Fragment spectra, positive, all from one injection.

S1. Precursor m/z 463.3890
strong (>30%): 463.389 [precursor] 72.081 [C4H10N+] 445.378 [C28H49N2O2+ loss of H2O]
medium (5-30%): 427.366 446.365 428.356 410.340
weak (<5%): 161.132 [C12H17+] 89.107 [C4H13N2+] 331.284 135.039 108.082 126.980
Likely formula C28H50N2O3 ([M+H]+, ion C28H51N2O3+). Class: Steroids and steroid derivatives. This scan alone may not settle the call. Retention 4.1 min.

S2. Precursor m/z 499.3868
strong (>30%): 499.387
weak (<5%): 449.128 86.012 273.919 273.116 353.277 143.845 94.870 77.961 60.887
The ion is C29H52N2NaO3+. This ion alone may not settle the call. Retention 4.2 min.

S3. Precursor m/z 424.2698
strong (>30%): 96.044 [C5H6NO+] 424.270 [precursor]
medium (5-30%): 84.081 [C5H10N+] 119.086 [C9H11+] 95.086 [C7H11+] 81.070 [C6H9+] 133.102 [C10H13+] 161.132 [C12H17+] 159.118 111.080 [C7H11O+] 97.102 [C7H13+]
weak (<5%): 121.101 [C9H13+] 189.164 [C14H21+] 160.033 93.070 [C7H9+] 175.148 [C13H19+] 163.148 [C12H19+] 131.906 114.951 67.055
Best ion formula, uncertain: C23H38NO6+. Retention 4.3 min.

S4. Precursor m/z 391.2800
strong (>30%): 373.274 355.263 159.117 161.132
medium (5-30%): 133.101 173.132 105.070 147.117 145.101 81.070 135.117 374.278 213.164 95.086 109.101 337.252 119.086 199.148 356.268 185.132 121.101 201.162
By mass alone: 173.132 C13H17+, 161.132 C12H17+, 159.117 C12H15+, 147.117 C11H15+, 145.101 C11H13+, 135.117 C10H15+, 133.101 C10H13+, 121.101 C9H13+, 119.086 C9H11+, 109.101 C8H13+, 105.070 C8H9+, 95.086 C7H11+, 81.070 C6H9+. No confident formula. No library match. Retention 5.2 min.

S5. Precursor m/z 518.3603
strong (>30%): 104.107 [C5H14NO+]
medium (5-30%): 518.359 [precursor] 459.249 146.982 86.097 [C5H12N+]
weak (<5%): 314.276 203.058
Probably LPC 19:1, C27H54NO7P, as [M+H-H2O]+. Retention 6.2 min.

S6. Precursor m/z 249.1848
strong (>30%): 203.180 [C15H23+ loss of CH2O2]
medium (5-30%): 133.101 [C10H13+] 249.185 [precursor] 147.117 [C11H15+] 119.086 [C9H11+] 95.085 [C7H11+] 204.182 69.070 [C5H9+] 55.055 [C4H7+]
weak (<5%): 161.132 [C12H17+ loss of C4H8O2] 109.101 [C8H13+] 179.106 [C11H15O2+ loss of C5H10] 121.101 [C9H13+] 153.092 149.133
Likely formula C16H24O2 ([M+H]+, ion C16H25O2+). Retention 7.5 min.

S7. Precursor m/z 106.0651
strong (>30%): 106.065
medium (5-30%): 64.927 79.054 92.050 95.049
The ion is C7H8N+. Retention 10.0 min.

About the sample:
Species: Rattus
MS platform: Q Exactive
Preparation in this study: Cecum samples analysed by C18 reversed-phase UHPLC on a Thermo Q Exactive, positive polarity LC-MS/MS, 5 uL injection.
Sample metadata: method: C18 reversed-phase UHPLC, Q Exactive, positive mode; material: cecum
Project: SEED - Rat Cecum
Accession: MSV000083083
